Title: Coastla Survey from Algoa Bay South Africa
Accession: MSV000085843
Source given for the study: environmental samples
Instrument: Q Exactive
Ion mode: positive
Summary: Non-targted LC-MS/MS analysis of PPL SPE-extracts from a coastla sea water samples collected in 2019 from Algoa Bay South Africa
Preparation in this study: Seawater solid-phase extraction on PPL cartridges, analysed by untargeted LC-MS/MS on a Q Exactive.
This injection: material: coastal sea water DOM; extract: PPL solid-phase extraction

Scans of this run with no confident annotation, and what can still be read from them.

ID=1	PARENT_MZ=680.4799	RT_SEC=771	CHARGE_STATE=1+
327.0779 : 16% C18H16O4P+
383.1405 : 35% C22H24O4P+
439.2031 : 60% C26H32O4P+
495.2657 : 100% C30H40O4P+
551.3284 : 52% C34H48O4P+
607.3910 : 49% C38H56O4P+
663.4534 : 26% C42H64O4P+
Annotation: Likely Tris(2,4-di-tert-butylphenyl)phosphate, CC(C)(C)c1ccc(OP(=O)(Oc2ccc(C(C)(C)C)cc2C(C)(C)C)Oc2ccc(C(C)(C)C)cc2C(C)(C)C)c(C(C)(C)C)c1 (C42H63O4P, [M+NH4]+). Likely class: Organic phosphoric acids and derivatives.
Structure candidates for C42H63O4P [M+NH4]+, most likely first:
  Tris(2,4-di-tert-butylphenyl)phosphate, CC(C)(C)c1ccc(OP(=O)(Oc2ccc(C(C)(C)C)cc2C(C)(C)C)Oc2ccc(C(C)(C)C)cc2C(C)(C)C)c(C(C)(C)C)c1, p=0.84
  something else, p=0.16

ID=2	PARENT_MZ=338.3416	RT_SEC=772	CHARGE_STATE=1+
81.0704 : 39% C6H9+
83.0861 : 52% C6H11+
85.1017 : 12% C6H13+
86.0607 : 9% C4H8NO+
93.0704 : 15% C7H9+
95.0860 : 41% C7H11+
97.0654 : 16% C6H9O+
97.1017 : 53% C7H13+
100.0760 : 14% C5H10NO+
107.0860 : 17% C8H11+
109.1017 : 24% C8H13+
111.0808 : 13% C7H11O+
111.1172 : 24% C8H15+
114.0918 : 18% C6H12NO+
115.0757 : 14%
121.1016 : 26% C9H13+
123.1171 : 17% C9H15+
125.0965 : 11% C8H13O+
125.1330 : 10% C9H17+
128.1075 : 9% C7H14NO+
131.0702 : 24%
135.1168 : 28% C10H15+
137.1328 : 10% C10H17+
142.1227 : 10% C8H16NO+
149.1327 : 24% C11H17+
303.3039 : 32% C22H39+
321.3145 : 28% C22H41O+
338.3414 : 100% C22H44NO+ (precursor)
Annotation: Likely formula C22H43NO ([M+H]+, ion C22H44NO+). Likely class: Fatty Acyls.

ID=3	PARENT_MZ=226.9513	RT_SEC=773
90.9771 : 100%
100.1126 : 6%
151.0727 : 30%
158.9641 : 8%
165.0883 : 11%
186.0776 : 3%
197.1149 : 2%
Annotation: Likely salt cluster ion: C3H3O6Na4+. This scan alone may not settle the call.

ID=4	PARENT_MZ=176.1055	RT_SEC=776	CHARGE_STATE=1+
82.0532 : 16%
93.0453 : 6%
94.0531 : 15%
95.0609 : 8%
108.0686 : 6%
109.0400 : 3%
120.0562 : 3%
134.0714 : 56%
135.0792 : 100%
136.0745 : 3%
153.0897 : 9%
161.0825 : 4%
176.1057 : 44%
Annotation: Small ions: 134.0714 C7H8N3+.

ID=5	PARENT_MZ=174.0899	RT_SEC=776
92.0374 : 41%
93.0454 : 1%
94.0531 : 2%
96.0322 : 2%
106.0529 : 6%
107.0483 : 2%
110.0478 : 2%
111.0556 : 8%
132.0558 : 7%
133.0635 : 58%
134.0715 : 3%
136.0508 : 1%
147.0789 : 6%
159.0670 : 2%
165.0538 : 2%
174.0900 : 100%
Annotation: Losses from the precursor: HCN to 147.0789. Small ions: 134.0715 C7H8N3+, 132.0558 C7H6N3+.

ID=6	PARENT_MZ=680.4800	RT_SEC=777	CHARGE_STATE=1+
327.0778 : 16% C18H16O4P+
383.1405 : 35% C22H24O4P+
439.2032 : 58% C26H32O4P+
495.2657 : 100% C30H40O4P+
551.3285 : 52% C34H48O4P+
607.3910 : 52% C38H56O4P+
663.4533 : 30% C42H64O4P+
Annotation: Likely Tris(2,4-di-tert-butylphenyl)phosphate, CC(C)(C)c1ccc(OP(=O)(Oc2ccc(C(C)(C)C)cc2C(C)(C)C)Oc2ccc(C(C)(C)C)cc2C(C)(C)C)c(C(C)(C)C)c1 (C42H63O4P, [M+NH4]+). Likely class: Organic phosphoric acids and derivatives.
Structure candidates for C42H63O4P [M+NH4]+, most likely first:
  Tris(2,4-di-tert-butylphenyl)phosphate, CC(C)(C)c1ccc(OP(=O)(Oc2ccc(C(C)(C)C)cc2C(C)(C)C)Oc2ccc(C(C)(C)C)cc2C(C)(C)C)c(C(C)(C)C)c1, p=0.84
  something else, p=0.16

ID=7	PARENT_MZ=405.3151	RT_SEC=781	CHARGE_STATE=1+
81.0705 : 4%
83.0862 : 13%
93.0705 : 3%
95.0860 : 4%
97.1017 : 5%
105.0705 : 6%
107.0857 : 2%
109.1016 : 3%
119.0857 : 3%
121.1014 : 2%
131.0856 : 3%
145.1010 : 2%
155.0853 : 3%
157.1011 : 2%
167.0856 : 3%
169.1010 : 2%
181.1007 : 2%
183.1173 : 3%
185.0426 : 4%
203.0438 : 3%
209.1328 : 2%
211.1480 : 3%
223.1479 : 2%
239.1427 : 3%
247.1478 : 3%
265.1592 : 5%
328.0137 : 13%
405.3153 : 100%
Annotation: Small ions: 169.1010 C13H13+, 157.1011 C12H13+, 155.0853 C12H11+, 145.1010 C11H13+, 131.0856 C10H11+, 121.1014 C9H13+, 119.0857 C9H11+, 109.1016 C8H13+, 107.0857 C8H11+, 95.0860 C7H11+.

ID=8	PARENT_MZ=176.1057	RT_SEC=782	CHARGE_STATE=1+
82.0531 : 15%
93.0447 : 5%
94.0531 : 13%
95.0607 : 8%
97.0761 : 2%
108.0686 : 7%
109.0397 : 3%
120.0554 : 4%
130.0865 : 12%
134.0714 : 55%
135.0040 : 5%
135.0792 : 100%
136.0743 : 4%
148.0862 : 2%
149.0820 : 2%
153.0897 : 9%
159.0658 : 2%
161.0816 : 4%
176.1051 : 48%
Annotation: Small ions: 134.0714 C7H8N3+.

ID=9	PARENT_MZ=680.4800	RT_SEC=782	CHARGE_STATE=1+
184.0732 : 3%
327.0780 : 15% C18H16O4P+
383.1407 : 32% C22H24O4P+
439.2032 : 53% C26H32O4P+
495.2659 : 100% C30H40O4P+
551.3285 : 50% C34H48O4P+
607.3914 : 47% C38H56O4P+
663.4539 : 27% C42H64O4P+
Annotation: Likely Tris(2,4-di-tert-butylphenyl)phosphate, CC(C)(C)c1ccc(OP(=O)(Oc2ccc(C(C)(C)C)cc2C(C)(C)C)Oc2ccc(C(C)(C)C)cc2C(C)(C)C)c(C(C)(C)C)c1 (C42H63O4P, [M+NH4]+). Likely class: Organic phosphoric acids and derivatives.
Structure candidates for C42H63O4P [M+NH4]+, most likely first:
  Tris(2,4-di-tert-butylphenyl)phosphate, CC(C)(C)c1ccc(OP(=O)(Oc2ccc(C(C)(C)C)cc2C(C)(C)C)Oc2ccc(C(C)(C)C)cc2C(C)(C)C)c(C(C)(C)C)c1, p=0.84
  something else, p=0.16

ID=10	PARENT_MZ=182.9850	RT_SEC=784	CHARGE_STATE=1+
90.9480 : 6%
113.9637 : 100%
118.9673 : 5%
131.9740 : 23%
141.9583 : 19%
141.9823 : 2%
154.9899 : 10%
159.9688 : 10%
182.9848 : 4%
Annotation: Likely inorganic or metal-containing ion.

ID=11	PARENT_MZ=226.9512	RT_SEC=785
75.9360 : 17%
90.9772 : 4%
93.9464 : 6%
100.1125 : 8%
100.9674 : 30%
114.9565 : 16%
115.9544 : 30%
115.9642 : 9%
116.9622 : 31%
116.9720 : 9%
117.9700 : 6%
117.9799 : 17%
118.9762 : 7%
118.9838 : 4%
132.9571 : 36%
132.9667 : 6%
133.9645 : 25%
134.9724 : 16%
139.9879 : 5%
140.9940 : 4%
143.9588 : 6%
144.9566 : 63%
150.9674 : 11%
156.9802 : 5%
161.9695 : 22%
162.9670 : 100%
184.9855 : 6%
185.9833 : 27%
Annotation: Likely inorganic or metal-containing ion.

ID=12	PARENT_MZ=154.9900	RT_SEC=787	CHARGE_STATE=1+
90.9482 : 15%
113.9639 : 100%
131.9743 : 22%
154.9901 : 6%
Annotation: Likely inorganic or metal-containing ion.

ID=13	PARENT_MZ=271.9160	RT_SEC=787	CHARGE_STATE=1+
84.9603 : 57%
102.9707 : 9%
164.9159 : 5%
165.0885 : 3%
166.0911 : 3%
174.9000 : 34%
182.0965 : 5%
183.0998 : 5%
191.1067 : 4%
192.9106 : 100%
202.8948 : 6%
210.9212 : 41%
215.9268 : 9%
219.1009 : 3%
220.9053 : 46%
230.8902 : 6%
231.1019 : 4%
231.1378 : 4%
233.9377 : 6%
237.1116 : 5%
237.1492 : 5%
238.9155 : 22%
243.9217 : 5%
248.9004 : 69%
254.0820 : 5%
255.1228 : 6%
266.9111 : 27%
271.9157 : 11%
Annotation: Likely inorganic or metal-containing ion.

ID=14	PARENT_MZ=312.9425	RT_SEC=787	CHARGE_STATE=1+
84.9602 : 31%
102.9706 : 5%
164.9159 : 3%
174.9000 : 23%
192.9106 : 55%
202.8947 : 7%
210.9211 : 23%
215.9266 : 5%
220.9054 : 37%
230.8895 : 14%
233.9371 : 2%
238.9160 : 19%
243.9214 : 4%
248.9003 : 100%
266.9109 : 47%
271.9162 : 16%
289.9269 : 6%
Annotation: Likely inorganic or metal-containing ion.

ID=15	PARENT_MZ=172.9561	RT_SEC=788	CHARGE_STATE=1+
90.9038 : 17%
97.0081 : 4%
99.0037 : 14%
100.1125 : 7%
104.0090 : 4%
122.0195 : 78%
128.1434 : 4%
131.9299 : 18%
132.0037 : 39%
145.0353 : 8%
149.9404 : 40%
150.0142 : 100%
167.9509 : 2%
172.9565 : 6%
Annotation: Likely iron adduct ion: FeC4H6N2Cl+. This scan alone may not settle the call.

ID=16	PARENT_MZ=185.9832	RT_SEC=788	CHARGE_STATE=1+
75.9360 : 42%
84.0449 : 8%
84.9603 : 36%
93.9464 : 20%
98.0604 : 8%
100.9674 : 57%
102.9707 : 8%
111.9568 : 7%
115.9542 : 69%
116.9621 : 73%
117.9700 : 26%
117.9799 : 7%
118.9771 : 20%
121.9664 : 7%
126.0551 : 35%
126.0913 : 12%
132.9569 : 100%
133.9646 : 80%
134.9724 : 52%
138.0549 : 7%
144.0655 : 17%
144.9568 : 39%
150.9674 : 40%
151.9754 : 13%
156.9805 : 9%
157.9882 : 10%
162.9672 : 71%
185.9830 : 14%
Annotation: Likely inorganic or metal-containing ion.

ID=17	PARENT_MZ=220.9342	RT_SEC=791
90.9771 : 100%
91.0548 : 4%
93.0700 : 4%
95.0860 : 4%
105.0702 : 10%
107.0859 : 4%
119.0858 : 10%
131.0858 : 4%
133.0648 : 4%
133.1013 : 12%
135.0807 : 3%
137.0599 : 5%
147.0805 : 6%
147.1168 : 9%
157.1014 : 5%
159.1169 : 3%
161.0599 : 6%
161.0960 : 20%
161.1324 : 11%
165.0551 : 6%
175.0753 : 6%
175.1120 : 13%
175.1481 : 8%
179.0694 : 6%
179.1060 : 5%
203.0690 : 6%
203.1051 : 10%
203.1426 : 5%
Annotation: Unassigned.

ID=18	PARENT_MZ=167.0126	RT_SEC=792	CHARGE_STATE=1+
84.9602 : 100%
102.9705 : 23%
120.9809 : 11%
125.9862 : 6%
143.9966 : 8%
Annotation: Likely calcium adduct ion: CaC5H7N2O2+.

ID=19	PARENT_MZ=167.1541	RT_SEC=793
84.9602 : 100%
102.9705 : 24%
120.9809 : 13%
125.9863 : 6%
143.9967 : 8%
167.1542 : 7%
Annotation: Likely inorganic or metal-containing ion. This scan alone may not settle the call.
